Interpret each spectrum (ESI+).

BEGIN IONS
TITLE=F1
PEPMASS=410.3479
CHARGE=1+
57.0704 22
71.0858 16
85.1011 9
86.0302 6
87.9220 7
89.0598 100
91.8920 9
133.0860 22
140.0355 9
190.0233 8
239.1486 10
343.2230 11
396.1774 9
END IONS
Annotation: Tentatively 2-[2-[2-[2-(2-undecoxyethoxy)ethoxy]ethoxy]ethoxy]ethanol, CCCCCCCCCCCOCCOCCOCCOCCOCCO or a related isomer (C21H44O6, [M+NH4]+). Eluted at 332 s.
Ranked candidates for C21H44O6 [M+NH4]+: 2-[2-[2-[2-(2-undecoxyethoxy)ethoxy]ethoxy]ethoxy]ethanol, CCCCCCCCCCCOCCOCCOCCOCCOCCO 54%; CC(C)CCCCCCCCOCCOCCOCCOCCOCCO 6%; CCCCCCCC(C)CCOCCOCCOCCOCCOCCO 5%; CCC(C)CCCCCCCOCCOCCOCCOCCOCCO 5%; something else 30%
Assigned peaks: m/z 57.0704 C4H9+; m/z 71.0858 C5H11+; m/z 85.1011 C6H13+; m/z 239.1486 C10H23O6+

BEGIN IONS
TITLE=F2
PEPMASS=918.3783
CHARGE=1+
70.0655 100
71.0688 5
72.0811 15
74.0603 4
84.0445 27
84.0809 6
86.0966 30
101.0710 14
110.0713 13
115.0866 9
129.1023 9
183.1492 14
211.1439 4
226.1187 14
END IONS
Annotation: Fragments with one fitting formula: 129.1023 C6H13N2O+, 115.0866 C5H11N2O+, 110.0713 C5H8N3+, 101.0710 C4H9N2O+, 86.0966 C5H12N+, 84.0809 C5H10N+, 84.0445 C4H6NO+, 72.0811 C4H10N+, 70.0655 C4H8N+. Often a marker: 86.0966 (leucine or isoleucine immonium), 84.0445 (glutamate or glutamine fragment), 70.0655 (proline immonium); isomers are possible. Eluted at 259 s.

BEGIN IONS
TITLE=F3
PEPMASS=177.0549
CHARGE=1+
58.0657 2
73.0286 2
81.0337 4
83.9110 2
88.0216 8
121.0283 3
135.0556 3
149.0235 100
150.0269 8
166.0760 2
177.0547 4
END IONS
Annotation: Likely Monoethyl phthalate, CCOC(=O)c1ccccc1C(=O)O (C10H10O4, [M+H-H2O]+). Eluted at 254 s.
Ranked candidates for C10H10O4 [M+H-H2O]+: Monoethyl phthalate, CCOC(=O)c1ccccc1C(=O)O 74%; something else 26%
Assigned peaks: m/z 149.0235 C8H5O3+; m/z 177.0547 C10H9O3+ precursor

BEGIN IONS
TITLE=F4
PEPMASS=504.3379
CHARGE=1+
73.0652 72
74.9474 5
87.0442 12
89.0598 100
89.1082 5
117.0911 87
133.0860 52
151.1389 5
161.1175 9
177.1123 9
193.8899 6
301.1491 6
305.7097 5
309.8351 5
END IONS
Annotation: Tentatively CCOCCOCCOCCOCCOCCOCCOCCOCCOCCOCCO (C22H46O11, [M+NH4]+). Eluted at 158 s.
Ranked candidates for C22H46O11 [M+NH4]+: CCOCCOCCOCCOCCOCCOCCOCCOCCOCCOCCO 61%; something else 39%
Assigned peaks: m/z 73.0652 C4H9O+; m/z 87.0442 C4H7O2+; m/z 89.0598 C4H9O2+; m/z 117.0911 C6H13O2+; m/z 133.0860 C6H13O3+; m/z 161.1175 C8H17O3+; m/z 177.1123 C8H17O4+; m/z 301.1491 C11H25O9+

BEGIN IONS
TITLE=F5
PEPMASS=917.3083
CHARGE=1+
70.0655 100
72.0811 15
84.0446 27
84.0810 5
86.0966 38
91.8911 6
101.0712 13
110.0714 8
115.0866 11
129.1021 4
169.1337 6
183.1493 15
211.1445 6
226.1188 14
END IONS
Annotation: Fragments with one fitting formula: 169.1337 C9H17N2O+, 115.0866 C5H11N2O+, 110.0714 C5H8N3+, 101.0712 C4H9N2O+, 86.0966 C5H12N+, 84.0446 C4H6NO+, 72.0811 C4H10N+, 70.0655 C4H8N+. Often a marker: 86.0966 (leucine or isoleucine immonium), 84.0446 (glutamate or glutamine fragment), 70.0655 (proline immonium); isomers are possible. Eluted at 266 s.

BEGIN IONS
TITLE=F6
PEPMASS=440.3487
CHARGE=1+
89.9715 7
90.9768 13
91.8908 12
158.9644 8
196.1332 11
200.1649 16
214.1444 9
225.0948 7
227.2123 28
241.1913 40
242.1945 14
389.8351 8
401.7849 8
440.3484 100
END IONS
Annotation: Tentative formulas, best first: C24H46N3O4+ 0.36. Eluted at 178 s.

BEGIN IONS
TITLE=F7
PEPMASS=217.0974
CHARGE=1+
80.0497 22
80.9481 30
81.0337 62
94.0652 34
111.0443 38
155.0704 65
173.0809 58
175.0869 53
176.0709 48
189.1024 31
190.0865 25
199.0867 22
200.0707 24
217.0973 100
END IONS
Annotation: The ion is C12H13N2O2+. Eluted at 118 s.
Assigned peaks: m/z 80.0497 C5H6N+; m/z 81.0337 C5H5O+; m/z 94.0652 C6H8N+; m/z 111.0443 C6H7O2+; m/z 175.0869 C10H11N2O+; m/z 176.0709 C10H10NO2+; m/z 189.1024 C11H13N2O+; m/z 190.0865 C11H12NO2+; m/z 199.0867 C12H11N2O+; m/z 200.0707 C12H10NO2+; m/z 217.0973 C12H13N2O2+ precursor

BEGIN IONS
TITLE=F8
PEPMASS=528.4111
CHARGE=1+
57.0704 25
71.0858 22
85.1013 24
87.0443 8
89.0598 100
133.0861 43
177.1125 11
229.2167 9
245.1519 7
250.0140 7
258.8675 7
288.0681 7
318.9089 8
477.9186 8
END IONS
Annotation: Tentatively CCCCCCCCCCOCCOCCOCCOCCOCCOCCOCCOCCO or a related isomer (C26H54O9, [M+NH4]+). Likely class: Organooxygen compounds. Eluted at 309 s.
Ranked candidates for C26H54O9 [M+NH4]+: CCCCCCCCCCOCCOCCOCCOCCOCCOCCOCCOCCO 69%; something else 31%
Assigned peaks: m/z 57.0704 C4H9+; m/z 71.0858 C5H11+; m/z 85.1013 C6H13+; m/z 87.0443 C4H7O2+; m/z 89.0598 C4H9O2+; m/z 133.0861 C6H13O3+; m/z 177.1125 C8H17O4+; m/z 229.2167 C14H29O2+

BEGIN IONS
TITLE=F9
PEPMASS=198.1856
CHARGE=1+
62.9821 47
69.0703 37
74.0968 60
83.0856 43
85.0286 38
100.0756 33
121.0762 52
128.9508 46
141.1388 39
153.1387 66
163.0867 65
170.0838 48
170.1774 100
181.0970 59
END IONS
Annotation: Likely formula C12H23NO ([M+H]+, ion C12H24NO+). Much of the strong signal is not assigned to this ion. Eluted at 220 s.

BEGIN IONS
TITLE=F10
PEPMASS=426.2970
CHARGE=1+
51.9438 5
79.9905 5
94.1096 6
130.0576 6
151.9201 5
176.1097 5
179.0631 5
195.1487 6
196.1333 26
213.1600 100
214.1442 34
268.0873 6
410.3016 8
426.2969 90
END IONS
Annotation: Tentative formulas, best first: C22H40N3O5+ 0.25. Eluted at 166 s.

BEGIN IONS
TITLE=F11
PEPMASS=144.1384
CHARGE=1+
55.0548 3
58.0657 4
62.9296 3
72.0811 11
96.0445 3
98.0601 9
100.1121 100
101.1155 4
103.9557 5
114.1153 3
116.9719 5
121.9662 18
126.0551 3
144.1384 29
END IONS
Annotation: Likely formula C8H17NO ([M+H]+, ion C8H18NO+). Eluted at 340 s.
Assigned peaks: m/z 58.0657 C3H8N+; m/z 72.0811 C4H10N+; m/z 100.1121 C6H14N+; m/z 144.1384 C8H18NO+ precursor

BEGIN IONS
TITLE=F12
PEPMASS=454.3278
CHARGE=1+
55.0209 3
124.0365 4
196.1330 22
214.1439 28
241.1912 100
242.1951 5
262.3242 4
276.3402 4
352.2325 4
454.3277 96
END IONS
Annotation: Best ion formula, uncertain: C24H44N3O5+. Eluted at 176 s.
Assigned peaks: m/z 196.1330 C11H18NO2+; m/z 214.1439 C11H20NO3+; m/z 241.1912 C13H25N2O2+; m/z 454.3277 C24H44N3O5+ precursor

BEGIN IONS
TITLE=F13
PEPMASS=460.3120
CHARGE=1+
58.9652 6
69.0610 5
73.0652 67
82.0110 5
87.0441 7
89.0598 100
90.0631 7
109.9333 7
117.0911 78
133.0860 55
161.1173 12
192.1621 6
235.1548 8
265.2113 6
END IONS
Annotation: Likely PEG-10EO, CCOCCOCCOCCOCCOCCOCCOCCOCCOCCO (C20H42O10, [M+NH4]+). Likely class: Organooxygen compounds. Eluted at 150 s.
Ranked candidates for C20H42O10 [M+NH4]+: PEG-10EO, CCOCCOCCOCCOCCOCCOCCOCCOCCOCCO 73%; something else 27%
Assigned peaks: m/z 73.0652 C4H9O+ (*CCOCC); m/z 87.0441 C4H7O2+; m/z 89.0598 C4H9O2+; m/z 117.0911 C6H13O2+ (*CCOCCOCC); m/z 133.0860 C6H13O3+; m/z 161.1173 C8H17O3+ (*CCOCCOCCOCC); m/z 235.1548 C11H23O5+ (*COCCOCCOCCOCCOCC)

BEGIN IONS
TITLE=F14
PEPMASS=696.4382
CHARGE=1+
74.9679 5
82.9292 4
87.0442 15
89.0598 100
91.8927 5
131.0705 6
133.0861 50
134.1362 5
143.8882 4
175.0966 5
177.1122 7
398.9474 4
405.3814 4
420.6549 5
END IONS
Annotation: Likely HO-PEG15-OH, OCCOCCOCCOCCOCCOCCOCCOCCOCCOCCOCCOCCOCCOCCOCCO (C30H62O16, [M+NH4]+). Eluted at 156 s.
Ranked candidates for C30H62O16 [M+NH4]+: HO-PEG15-OH, OCCOCCOCCOCCOCCOCCOCCOCCOCCOCCOCCOCCOCCOCCOCCO 87%; something else 13%
Assigned peaks: m/z 87.0442 C4H7O2+; m/z 89.0598 C4H9O2+ (*CCOCCO); m/z 131.0705 C6H11O3+; m/z 133.0861 C6H13O3+ (*CCOCCOCCO); m/z 175.0966 C8H15O4+; m/z 177.1122 C8H17O4+ (*CCOCCOCCOCCO)

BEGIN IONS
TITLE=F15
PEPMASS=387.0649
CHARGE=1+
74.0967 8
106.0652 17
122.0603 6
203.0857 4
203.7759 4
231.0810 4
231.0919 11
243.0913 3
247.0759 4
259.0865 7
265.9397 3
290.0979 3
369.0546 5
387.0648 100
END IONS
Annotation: Best ion formula, uncertain: C18H15N2O6S+. Eluted at 232 s.
Ranked candidates for C18H14N2O6S [M+H]+: Cc1ccc(N=Nc2c(O)c(C(=O)O)cc3ccccc23)c(S(=O)(=O)O)c1 36%; Cc1ccc(N=Nc2c(O)c(C(=O)O)cc3ccccc23)cc1S(=O)(=O)O 13%; Cc1ccc(N=Nc2cc(C(=O)O)c(O)c3ccccc23)c(S(=O)(=O)O)c1 6%; something else 45%
Assigned peaks: m/z 106.0652 C7H8N+; m/z 122.0603 C7H8NO+; m/z 231.0810 C17H11O+; m/z 231.0919 C16H11N2+; m/z 243.0913 C17H11N2+; m/z 247.0759 C17H11O2+; m/z 259.0865 C17H11N2O+; m/z 369.0546 C18H13N2O5S+; m/z 387.0648 C18H15N2O6S+ precursor

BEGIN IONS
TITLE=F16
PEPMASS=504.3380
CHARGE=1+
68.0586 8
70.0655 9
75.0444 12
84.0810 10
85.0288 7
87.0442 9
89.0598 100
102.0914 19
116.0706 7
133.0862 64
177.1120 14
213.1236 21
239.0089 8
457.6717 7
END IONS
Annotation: Likely formula C22H46O11 ([M+NH4]+, ion C22H50NO11+). Likely class: Organooxygen compounds. Eluted at 79 s.
Assigned peaks: m/z 75.0444 C3H7O2+; m/z 85.0288 C4H5O2+; m/z 87.0442 C4H7O2+; m/z 89.0598 C4H9O2+; m/z 133.0862 C6H13O3+; m/z 177.1120 C8H17O4+

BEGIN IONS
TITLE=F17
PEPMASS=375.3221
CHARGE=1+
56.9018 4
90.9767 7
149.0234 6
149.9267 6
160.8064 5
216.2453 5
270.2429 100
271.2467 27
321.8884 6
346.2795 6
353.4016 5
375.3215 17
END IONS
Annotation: Tentative formulas, best first: C20H43N2O4+ 0.13. Eluted at 235 s.

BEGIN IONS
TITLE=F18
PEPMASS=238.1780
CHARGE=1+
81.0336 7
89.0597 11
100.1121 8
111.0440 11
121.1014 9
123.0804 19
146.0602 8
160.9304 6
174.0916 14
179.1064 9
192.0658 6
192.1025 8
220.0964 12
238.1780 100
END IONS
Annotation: The ion is C12H25NNaO2+. This ion alone may not settle the call. Eluted at 204 s.

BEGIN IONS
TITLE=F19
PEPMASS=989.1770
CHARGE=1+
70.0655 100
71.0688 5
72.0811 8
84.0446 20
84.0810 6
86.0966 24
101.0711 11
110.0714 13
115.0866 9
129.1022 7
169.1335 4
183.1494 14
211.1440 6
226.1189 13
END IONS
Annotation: Fragments with one fitting formula: 129.1022 C6H13N2O+, 115.0866 C5H11N2O+, 110.0714 C5H8N3+, 101.0711 C4H9N2O+, 86.0966 C5H12N+, 84.0810 C5H10N+, 84.0446 C4H6NO+, 72.0811 C4H10N+, 70.0655 C4H8N+. Often a marker: 86.0966 (leucine or isoleucine immonium), 84.0446 (glutamate or glutamine fragment), 70.0655 (proline immonium); isomers are possible. Eluted at 242 s.

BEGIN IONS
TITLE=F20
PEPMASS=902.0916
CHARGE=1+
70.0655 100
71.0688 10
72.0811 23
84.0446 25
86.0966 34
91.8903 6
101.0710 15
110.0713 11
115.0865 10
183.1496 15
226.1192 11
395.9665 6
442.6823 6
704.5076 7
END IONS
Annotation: Fragments with one fitting formula: 115.0865 C5H11N2O+, 110.0713 C5H8N3+, 101.0710 C4H9N2O+, 86.0966 C5H12N+, 84.0446 C4H6NO+, 72.0811 C4H10N+, 70.0655 C4H8N+. Often a marker: 86.0966 (leucine or isoleucine immonium), 84.0446 (glutamate or glutamine fragment), 70.0655 (proline immonium); isomers are possible. Eluted at 245 s.

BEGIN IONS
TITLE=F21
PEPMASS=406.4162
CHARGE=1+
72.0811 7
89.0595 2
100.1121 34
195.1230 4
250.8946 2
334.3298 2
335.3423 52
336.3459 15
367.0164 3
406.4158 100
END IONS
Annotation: Tentative formulas, best first: C26H52N3+ 0.11. Fragments with one fitting formula: 100.1121 C6H14N+, 72.0811 C4H10N+. Eluted at 271 s.

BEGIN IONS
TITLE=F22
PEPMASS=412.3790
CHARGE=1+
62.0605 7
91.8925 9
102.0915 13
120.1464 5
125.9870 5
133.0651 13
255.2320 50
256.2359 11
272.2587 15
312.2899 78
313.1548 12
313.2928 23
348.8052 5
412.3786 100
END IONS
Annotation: Likely formula C25H49NO3 ([M+H]+, ion C25H50NO3+). Eluted at 301 s.
Ranked candidates for C25H49NO3 [M+H]+: CCCCCCCCCCCCCC(=O)OCCN1C(C)(C)CC(O)CC1(C)C (in silico) 20%; something else 80%
Assigned peaks: m/z 62.0605 C2H8NO+; m/z 102.0915 C5H12NO+; m/z 133.0651 C9H9O+; m/z 255.2320 C16H31O2+; m/z 272.2587 C16H34NO2+; m/z 312.2899 C19H38NO2+; m/z 412.3786 C25H50NO3+ precursor

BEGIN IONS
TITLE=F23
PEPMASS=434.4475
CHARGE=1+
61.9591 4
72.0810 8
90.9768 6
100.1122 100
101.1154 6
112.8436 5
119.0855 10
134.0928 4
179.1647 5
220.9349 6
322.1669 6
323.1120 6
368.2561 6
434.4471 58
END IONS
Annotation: Fragments with one fitting formula: 119.0855 C9H11+, 100.1122 C6H14N+, 72.0810 C4H10N+. Eluted at 285 s.

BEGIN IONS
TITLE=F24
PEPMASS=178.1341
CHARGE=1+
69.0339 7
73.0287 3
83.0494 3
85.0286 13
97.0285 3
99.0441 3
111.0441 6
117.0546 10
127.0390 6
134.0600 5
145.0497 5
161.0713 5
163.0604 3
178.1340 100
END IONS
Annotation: Unassigned. Eluted at 58 s.

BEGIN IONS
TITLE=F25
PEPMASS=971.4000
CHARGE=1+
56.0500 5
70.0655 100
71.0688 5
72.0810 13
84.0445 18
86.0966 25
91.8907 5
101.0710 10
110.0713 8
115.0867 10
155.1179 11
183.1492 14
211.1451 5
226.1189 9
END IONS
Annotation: Fragments with one fitting formula: 155.1179 C8H15N2O+, 115.0867 C5H11N2O+, 110.0713 C5H8N3+, 101.0710 C4H9N2O+, 86.0966 C5H12N+, 84.0445 C4H6NO+, 72.0810 C4H10N+, 70.0655 C4H8N+, 56.0500 C3H6N+. Often a marker: 86.0966 (leucine or isoleucine immonium), 84.0445 (glutamate or glutamine fragment), 70.0655 (proline immonium); isomers are possible. Eluted at 277 s.

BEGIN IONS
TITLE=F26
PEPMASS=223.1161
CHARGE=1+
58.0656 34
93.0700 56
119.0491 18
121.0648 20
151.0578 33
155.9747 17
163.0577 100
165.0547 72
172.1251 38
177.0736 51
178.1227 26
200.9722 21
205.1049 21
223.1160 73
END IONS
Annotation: Likely formula C13H18OS ([M+H]+, ion C13H19OS+). Eluted at 229 s.
Assigned peaks: m/z 93.0700 C7H9+; m/z 119.0491 C8H7O+; m/z 121.0648 C8H9O+; m/z 151.0578 C9H11S+; m/z 163.0577 C10H11S+; m/z 172.1251 C13H16+•; m/z 177.0736 C11H13S+; m/z 205.1049 C13H17S+; m/z 223.1160 C13H19OS+ precursor

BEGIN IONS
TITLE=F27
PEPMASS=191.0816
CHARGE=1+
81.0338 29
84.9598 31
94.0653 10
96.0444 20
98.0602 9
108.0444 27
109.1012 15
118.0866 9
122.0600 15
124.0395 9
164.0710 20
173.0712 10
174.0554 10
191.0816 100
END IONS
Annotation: Best ion formula, uncertain: C10H11N2O2+. Eluted at 95 s.
Assigned peaks: m/z 81.0338 C5H5O+; m/z 94.0653 C6H8N+; m/z 96.0444 C5H6NO+; m/z 98.0602 C5H8NO+; m/z 108.0444 C6H6NO+; m/z 122.0600 C7H8NO+; m/z 124.0395 C6H6NO2+; m/z 164.0710 C9H10NO2+; m/z 173.0712 C10H9N2O+; m/z 174.0554 C10H8NO2+; m/z 191.0816 C10H11N2O2+ precursor

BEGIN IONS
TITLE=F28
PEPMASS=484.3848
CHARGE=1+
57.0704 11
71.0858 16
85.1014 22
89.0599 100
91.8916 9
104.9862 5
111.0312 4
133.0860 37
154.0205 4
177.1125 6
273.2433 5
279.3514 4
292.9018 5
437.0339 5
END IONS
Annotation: Tentatively CCCCCCCCCCOCCOCCOCCOCCOCCOCCOCCO or a related isomer (C24H50O8, [M+NH4]+). Eluted at 310 s.
Ranked candidates for C24H50O8 [M+NH4]+: CCCCCCCCCCOCCOCCOCCOCCOCCOCCOCCO 68%; something else 32%
Assigned peaks: m/z 57.0704 C4H9+; m/z 71.0858 C5H11+; m/z 85.1014 C6H13+; m/z 89.0599 C4H9O2+; m/z 133.0860 C6H13O3+; m/z 177.1125 C8H17O4+

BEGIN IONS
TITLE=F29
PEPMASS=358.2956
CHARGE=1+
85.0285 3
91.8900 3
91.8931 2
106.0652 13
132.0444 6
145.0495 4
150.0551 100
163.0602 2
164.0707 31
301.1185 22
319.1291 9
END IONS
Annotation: Best ion formula, uncertain: C20H40NO4+. A better scan would help confirm this. Eluted at 279 s.

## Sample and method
Species: Homo sapiens
Acquired on: Q Exactive
Sample metadata: material: human milk
Keywords: Human milk, Breastmilk
Repository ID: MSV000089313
